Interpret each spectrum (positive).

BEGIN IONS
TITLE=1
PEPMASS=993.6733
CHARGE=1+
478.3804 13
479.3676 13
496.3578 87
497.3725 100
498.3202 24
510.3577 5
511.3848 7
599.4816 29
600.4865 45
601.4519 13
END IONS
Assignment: Best ion formula, uncertain: C48H101N2O14P2+. The selected precursor is its M+2 isotope peak. (p = 0.74). tR 18.3 min.

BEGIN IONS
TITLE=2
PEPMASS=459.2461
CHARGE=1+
146.9814 48 C2H5NaO4P+
176.9917 2
313.2728 35 C19H37O3+
403.2038 2
415.2208 5 C19H37NaO6P+
459.2468 100 C21H41NaO7P+ precursor
END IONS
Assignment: Tentatively C=COP(=O)(O)OCC(O)COC(=O)CCCCCCCCCCCCCCC or a related isomer (C21H41O7P, [M+Na]+). Class: Glycerophospholipids. (p = 0.51). tR 18.3 min.
Structure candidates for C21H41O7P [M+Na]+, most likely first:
- C=COP(=O)(O)OCC(O)COC(=O)CCCCCCCCCCCCCCC 0.25
- CCCCCCCCCCCCCCCC(=O)OCC(O)COP1(=O)OCCO1 (in silico) 0.10
- other 0.65

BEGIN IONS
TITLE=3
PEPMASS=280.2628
95.0855 26 C7H11+
97.1011 12 C7H13+
109.1010 24 C8H13+
121.1010 12 C9H13+
123.1166 19 C9H15+
149.1322 13 C11H17+
163.1478 12 C12H19+
245.2269 66 C18H29+
263.2384 64
280.2639 100 C18H34NO+ precursor
END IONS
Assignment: Ion C18H34NO+, likely [M+H]+ of C18H33NO; structure open. (p = 0.87). tR 18.5 min.

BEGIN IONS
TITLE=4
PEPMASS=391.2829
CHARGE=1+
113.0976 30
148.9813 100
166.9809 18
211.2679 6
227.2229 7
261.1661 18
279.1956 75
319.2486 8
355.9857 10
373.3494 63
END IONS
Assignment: Best ion formula, uncertain: C24H39O4+. Much of the strong signal is not assigned to this ion. tR 18.6 min.

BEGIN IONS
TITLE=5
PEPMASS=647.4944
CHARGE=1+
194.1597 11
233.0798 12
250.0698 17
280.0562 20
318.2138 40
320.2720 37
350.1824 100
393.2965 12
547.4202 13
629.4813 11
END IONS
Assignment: Best ion formula, uncertain: C36H68N2NaO6+. A better scan would help confirm this. tR 18.7 min.

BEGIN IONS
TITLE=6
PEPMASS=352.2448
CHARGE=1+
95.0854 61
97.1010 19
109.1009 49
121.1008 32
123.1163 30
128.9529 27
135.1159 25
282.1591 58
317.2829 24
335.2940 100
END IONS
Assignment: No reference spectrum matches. Formula: undetermined. Small ions: 135.1159 C10H15+, 123.1163 C9H15+, 121.1008 C9H13+, 109.1009 C8H13+, 97.1010 C7H13+, 95.0854 C7H11+. tR 18.8 min.

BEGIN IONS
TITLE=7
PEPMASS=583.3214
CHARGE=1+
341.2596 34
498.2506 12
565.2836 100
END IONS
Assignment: Best ion formula, uncertain: C27H52O11P+. A better scan would help confirm this. Much of the strong signal is not assigned to this ion. tR 18.9 min.

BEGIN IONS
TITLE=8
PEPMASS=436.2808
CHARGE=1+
95.0850 8 C7H11+
98.9841 52 H4O4P+
109.1011 7 C8H13+
124.9998 6 C2H6O4P+
155.0099 100 C3H8O5P+
264.2678 46 C18H34N+
282.2782 76 C18H36NO+
362.2434 8 C18H37NO4P+
418.2708 10 C21H41NO5P+
436.2809 18 C21H43NO6P+ precursor
END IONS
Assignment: Tentatively the lipid LPE O-16:2 (C21H42NO6P, [M+H]+). (p = 0.66). tR 18.9 min.

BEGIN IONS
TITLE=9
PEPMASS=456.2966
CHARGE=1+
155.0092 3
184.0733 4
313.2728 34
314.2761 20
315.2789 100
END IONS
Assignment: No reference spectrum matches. Ranked ion formulas (unconfirmed): C28H39N3NaO+ (69% of fragment height). Precursor loses C2H8NO4P to 315.2789. tR 18.9 min.

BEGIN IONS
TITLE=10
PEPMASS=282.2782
95.0854 4 C7H11+
97.1011 6 C7H13+
111.1167 4 C8H15+
114.0911 5 C6H12NO+
128.1067 4 C7H14NO+
135.1165 6 C10H15+
149.1322 5 C11H17+
247.2416 22 C18H31+
265.2522 22 C18H33O+
282.2786 100 C18H36NO+ precursor
END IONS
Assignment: Tentatively the lipid FA 18:1 amide (C18H35NO, [M+H]+). (p = 0.50). tR 19.0 min.

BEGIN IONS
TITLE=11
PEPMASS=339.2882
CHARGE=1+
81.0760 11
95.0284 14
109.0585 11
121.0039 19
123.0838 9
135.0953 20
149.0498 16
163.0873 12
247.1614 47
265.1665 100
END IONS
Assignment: Composition C21H39O3+; not identified further. A better scan would help confirm this. Much of the strong signal is not assigned to this ion. tR 19.0 min.

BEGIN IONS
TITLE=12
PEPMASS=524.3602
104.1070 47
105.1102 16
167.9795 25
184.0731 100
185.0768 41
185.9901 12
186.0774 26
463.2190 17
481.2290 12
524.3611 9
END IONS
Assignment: Best ion formula, uncertain: C26H53NO7P+. The selected precursor is its M+2 isotope peak. tR 19.0 min.

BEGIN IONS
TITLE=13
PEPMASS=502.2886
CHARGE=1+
95.0853 3
120.9657 57
121.1007 4
135.1163 3
145.9971 4
164.0078 37 C2H8NNaO4P+
195.0023 5 C3H9NaO6P+
339.2883 100 C21H39O3+
361.2703 5 C21H38NaO3+
459.2465 16 C21H41NaO7P+
END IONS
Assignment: Ion C23H46NNaO7P+, likely [M+Na]+ of C23H46NO7P; structure open. Class: Glycerophospholipids. (p = 0.98). tR 19.2 min.

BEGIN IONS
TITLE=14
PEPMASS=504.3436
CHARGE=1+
95.0855 2 C7H11+
124.9996 16 C2H6O4P+
135.1167 2 C10H15+
163.0152 26 C5H8O4P+
181.0257 8 C5H10O5P+
184.0730 7 C5H15NO4P+
265.2520 2 C18H33O+
309.2784 3 C20H37O2+
445.2707 30 C23H42O6P+
504.3438 100 C26H51NO6P+ precursor
END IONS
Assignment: Probably LPC O-18:3, C26H50NO6P, as [M+H]+. (p = 0.89). tR 19.3 min.

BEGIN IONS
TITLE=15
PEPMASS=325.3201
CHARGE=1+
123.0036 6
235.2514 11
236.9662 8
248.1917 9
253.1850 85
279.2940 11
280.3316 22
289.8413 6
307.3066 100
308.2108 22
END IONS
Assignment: Best ion formula, uncertain: C20H41N2O+. A better scan would help confirm this. tR 19.4 min.

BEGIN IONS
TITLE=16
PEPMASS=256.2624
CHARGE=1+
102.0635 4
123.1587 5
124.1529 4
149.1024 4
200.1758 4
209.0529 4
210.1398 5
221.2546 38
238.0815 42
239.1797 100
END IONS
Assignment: Best ion formula, uncertain: C16H34NO+. Much of the strong signal is not assigned to this ion. tR 19.5 min.

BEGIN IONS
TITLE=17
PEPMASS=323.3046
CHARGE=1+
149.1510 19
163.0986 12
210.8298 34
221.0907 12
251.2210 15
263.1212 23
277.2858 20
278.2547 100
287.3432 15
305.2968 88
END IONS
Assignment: Best ion formula, uncertain: C20H39N2O+. A better scan would help confirm this. Much of the strong signal is not assigned to this ion. tR 19.5 min.

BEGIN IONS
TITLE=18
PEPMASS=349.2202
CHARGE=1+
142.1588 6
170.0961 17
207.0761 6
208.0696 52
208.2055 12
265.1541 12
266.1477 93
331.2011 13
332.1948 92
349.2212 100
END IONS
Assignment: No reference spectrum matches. Ranked ion formulas (unconfirmed): C16H30N4NaO3+ (74% of fragment height). Precursor loses NH3 to 332.1948. Small ions: 142.1588 C9H20N+. tR 19.5 min.

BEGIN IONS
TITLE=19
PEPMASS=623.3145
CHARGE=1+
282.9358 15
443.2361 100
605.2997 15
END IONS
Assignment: Composition C27H53NaO12P+; not identified further. A better scan would help confirm this. tR 19.7 min.

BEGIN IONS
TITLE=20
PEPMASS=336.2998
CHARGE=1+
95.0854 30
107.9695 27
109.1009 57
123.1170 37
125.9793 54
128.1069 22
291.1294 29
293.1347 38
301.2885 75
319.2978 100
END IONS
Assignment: Best ion formula, uncertain: C20H38N3O+. tR 19.7 min.

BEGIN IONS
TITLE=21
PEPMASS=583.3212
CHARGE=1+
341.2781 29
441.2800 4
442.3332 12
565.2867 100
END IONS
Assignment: Best ion formula, uncertain: C27H52O11P+. A better scan would help confirm this. Much of the strong signal is not assigned to this ion. tR 19.9 min.

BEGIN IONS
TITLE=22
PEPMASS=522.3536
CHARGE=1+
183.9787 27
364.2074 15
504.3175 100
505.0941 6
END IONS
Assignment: Composition C26H53NO7P+; not identified further. A better scan would help confirm this. tR 20.0 min.

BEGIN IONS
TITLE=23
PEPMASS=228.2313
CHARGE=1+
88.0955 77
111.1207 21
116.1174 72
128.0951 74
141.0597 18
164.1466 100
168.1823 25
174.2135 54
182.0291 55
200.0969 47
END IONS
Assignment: Best ion formula, uncertain: C14H30NO+. Much of the strong signal is not assigned to this ion. tR 20.0 min.

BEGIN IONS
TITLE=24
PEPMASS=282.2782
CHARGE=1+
95.0854 9 C7H11+
97.1011 11 C7H13+
111.1167 9 C8H15+
114.0912 9 C6H12NO+
121.1010 8 C9H13+
135.1166 11 C10H15+
149.1322 9 C11H17+
247.2416 28 C18H31+
265.2521 25 C18H33O+
282.2787 100 C18H36NO+ precursor
END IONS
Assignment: Tentatively the lipid FA 18:1 amide (C18H35NO, [M+H]+). (p = 0.53). tR 20.0 min.

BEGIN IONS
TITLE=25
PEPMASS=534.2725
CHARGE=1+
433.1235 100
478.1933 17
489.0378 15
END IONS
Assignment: Best ion formula, uncertain: C34H36N3O3+. A better scan would help confirm this. Much of the strong signal is not assigned to this ion. tR 20.1 min.

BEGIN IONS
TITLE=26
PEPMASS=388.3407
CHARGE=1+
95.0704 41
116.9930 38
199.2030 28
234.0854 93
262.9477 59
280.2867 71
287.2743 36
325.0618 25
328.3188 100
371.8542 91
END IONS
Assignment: Composition C22H46NO4+; not identified further. tR 20.1 min.

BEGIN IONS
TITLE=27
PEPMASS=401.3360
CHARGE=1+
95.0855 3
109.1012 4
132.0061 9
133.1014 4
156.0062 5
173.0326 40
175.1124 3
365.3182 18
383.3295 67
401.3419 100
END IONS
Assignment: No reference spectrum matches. Formula: undetermined. Small ions: 133.1014 C10H13+, 109.1012 C8H13+, 95.0855 C7H11+. tR 20.1 min.

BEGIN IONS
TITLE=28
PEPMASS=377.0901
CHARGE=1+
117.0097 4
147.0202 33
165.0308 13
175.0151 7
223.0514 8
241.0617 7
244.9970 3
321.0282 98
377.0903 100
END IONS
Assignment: Likely metal adduct ion. (p = 0.66). tR 20.3 min.

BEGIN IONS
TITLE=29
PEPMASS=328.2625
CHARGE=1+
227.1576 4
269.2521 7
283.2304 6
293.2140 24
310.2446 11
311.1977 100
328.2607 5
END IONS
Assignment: Best ion formula, uncertain: C22H34NO+. A better scan would help confirm this. Much of the strong signal is not assigned to this ion. tR 20.4 min.

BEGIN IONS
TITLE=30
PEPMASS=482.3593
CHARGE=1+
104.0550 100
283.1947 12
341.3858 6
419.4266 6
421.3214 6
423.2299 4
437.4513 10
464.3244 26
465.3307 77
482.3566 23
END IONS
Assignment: Composition C24H53NO6P+; not identified further. A better scan would help confirm this. tR 20.5 min.

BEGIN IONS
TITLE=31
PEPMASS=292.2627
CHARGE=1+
123.1002 8
163.1370 15
173.1342 8
177.1900 13
191.1753 9
201.1949 8
210.1445 12
257.1849 39
274.1325 15
275.2611 100 C19H33N+•
END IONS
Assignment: Best ion formula, uncertain: C19H34NO+. (p = 0.76). tR 20.5 min.

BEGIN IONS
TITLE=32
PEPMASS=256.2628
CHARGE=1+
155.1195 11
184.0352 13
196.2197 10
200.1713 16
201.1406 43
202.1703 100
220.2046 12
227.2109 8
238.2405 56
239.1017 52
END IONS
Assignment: Best ion formula, uncertain: C16H34NO+. A better scan would help confirm this. tR 20.5 min.

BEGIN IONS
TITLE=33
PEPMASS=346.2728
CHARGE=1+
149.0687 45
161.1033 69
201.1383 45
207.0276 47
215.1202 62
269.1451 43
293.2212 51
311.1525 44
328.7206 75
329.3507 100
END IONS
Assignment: Best ion formula, uncertain: C22H36NO2+. A better scan would help confirm this. Much of the strong signal is not assigned to this ion. tR 20.6 min.

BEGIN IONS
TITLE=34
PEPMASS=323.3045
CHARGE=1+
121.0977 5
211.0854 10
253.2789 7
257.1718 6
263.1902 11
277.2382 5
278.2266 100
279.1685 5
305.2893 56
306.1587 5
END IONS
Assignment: Best ion formula, uncertain: C20H39N2O+. A better scan would help confirm this. Much of the strong signal is not assigned to this ion. tR 20.6 min.

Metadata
Organism or sample type: Mus musculus
Instrument: LTQ Orbitrap Velos
Sample metadata: time: 2 days; strain: C57BL/6J; method: LC-MS/MS lipidomics, positive mode, C18 150 mm; extract: MPLEx chloroform/methanol, lipid phase; treatment: wild-type West Nile virus; material: brain cortex
Title: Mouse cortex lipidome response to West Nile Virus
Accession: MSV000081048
